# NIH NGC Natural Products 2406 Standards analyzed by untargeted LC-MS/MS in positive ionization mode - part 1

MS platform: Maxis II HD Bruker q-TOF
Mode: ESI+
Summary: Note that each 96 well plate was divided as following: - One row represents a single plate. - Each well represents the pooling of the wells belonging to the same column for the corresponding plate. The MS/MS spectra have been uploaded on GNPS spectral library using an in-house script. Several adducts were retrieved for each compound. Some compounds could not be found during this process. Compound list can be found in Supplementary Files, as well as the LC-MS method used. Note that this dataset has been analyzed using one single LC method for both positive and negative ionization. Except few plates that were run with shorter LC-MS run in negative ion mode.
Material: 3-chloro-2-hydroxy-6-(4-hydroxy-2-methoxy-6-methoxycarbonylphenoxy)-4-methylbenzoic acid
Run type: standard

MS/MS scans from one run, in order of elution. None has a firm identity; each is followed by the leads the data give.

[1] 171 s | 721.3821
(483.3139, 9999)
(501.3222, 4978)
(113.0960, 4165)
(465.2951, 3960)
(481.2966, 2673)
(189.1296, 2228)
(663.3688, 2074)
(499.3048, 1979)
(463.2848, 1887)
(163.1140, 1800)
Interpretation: Tentative composition C38H57O13+. Likely class: Steroids and steroid derivatives.
Chance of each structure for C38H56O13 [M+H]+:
  0.08 Cucurbitacin B 2-O-beta-D-glucoside, CC(=O)OC(C)(C)C=CC(=O)C(C)(O)C1C(O)CC2(C)C3CC=C4C(CC(OC5OC(CO)C(O)C(O)C5O)C(=O)C4(C)C)C3(C)C(=O)CC12C
  0.03 CC(=O)OC(C)(C)CCC(=O)C(C)(O)C1C(O)CC2(C)C3CC=C4C(CC(OC5OC(CO)C(O)C(=O)C5O)C(=O)C4(C)C)C3(C)C(=O)CC12C (in silico)
  0.89 none of these
Peak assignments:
  663.3688 = C36H55O11+ (C2H2O2 lost)
  499.3048 = C30H43O6+
  465.2951 = C30H41O4+
  189.1296 = C13H17O+
  113.0960 = C7H13O+

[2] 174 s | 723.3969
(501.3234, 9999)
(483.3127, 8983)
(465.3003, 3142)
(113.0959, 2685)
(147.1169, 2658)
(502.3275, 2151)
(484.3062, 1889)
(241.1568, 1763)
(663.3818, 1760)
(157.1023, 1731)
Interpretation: [M+H]+ of C38H58O13; probably Arvenin II, CC(=O)OC(C)(C)CCC(=O)C(C)(O)C1C(O)CC2(C)C3CC=C4C(CC(OC5OC(CO)C(O)C(O)C5O)C(=O)C4(C)C)C3(C)C(=O)CC12C or a near isomer. Likely class: Steroids and steroid derivatives.
Chance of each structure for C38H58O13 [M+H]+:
  0.85 Arvenin II, CC(=O)OC(C)(C)CCC(=O)C(C)(O)C1C(O)CC2(C)C3CC=C4C(CC(OC5OC(CO)C(O)C(O)C5O)C(=O)C4(C)C)C3(C)C(=O)CC12C
  0.15 none of these
Peak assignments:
  663.3818 = C36H55O11+ (C2H4O2 lost)
  465.3003 = C30H41O4+
  241.1568 = C17H21O+
  157.1023 = C12H13+
  147.1169 = C11H15+
  113.0959 = C7H13O+

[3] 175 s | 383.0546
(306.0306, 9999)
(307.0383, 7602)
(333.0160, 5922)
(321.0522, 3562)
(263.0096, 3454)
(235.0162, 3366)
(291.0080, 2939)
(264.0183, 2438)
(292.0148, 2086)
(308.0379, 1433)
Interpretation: [M+H]+ of C17H15ClO8; a weak lead is Isodihydromaldoxin, COC(=O)c1cc(O)cc(OC)c1Oc1cc(C)c(Cl)c(O)c1C(=O)O or something close to it. Likely class: Benzene and substituted derivatives.
Peak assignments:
  333.0160 = C16H10ClO6+ (CH6O2 lost)
  321.0522 = C16H14ClO5+ (CH2O3 lost)
  307.0383 = C15H12ClO5+ (C2H4O3 lost)
  291.0080 = C14H8ClO5+ (C3H8O3 lost)
  263.0096 = C13H8ClO4+
  235.0162 = C12H8ClO3+

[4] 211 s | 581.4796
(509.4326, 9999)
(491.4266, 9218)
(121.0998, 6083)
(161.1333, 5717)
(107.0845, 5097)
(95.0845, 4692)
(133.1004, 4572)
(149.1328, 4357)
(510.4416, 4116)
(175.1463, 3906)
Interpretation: [M+H]+ of C35H64O6; a weak lead is Giganin, CCCCCCCCCCCCCCC(O)C(O)CCC=CCCC(O)CCCCCC(O)CC1=CC(C)OC1=O or something close to it.
Chance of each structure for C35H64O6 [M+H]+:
  0.54 Giganin, CCCCCCCCCCCCCCC(O)C(O)CCC=CCCC(O)CCCCCC(O)CC1=CC(C)OC1=O
  0.46 none of these
Peak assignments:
  509.4326 = C35H57O2+ (H8O4 lost)
  175.1463 = C13H19+
  161.1333 = C12H17+
  149.1328 = C11H17+
  133.1004 = C10H13+
  121.0998 = C9H13+
  107.0845 = C8H11+
  95.0845 = C7H11+

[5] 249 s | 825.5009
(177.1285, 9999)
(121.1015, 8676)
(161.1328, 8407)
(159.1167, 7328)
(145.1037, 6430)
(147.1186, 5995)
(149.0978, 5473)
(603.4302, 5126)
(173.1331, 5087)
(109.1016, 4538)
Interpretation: Tentative composition C44H73O14+.
Peak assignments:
  603.4302 = C36H59O7+
  177.1285 = C12H17O+
  173.1331 = C13H17+
  161.1328 = C12H17+
  159.1167 = C12H15+
  149.0978 = C10H13O+
  147.1186 = C11H15+
  121.1015 = C9H13+
  109.1016 = C8H13+
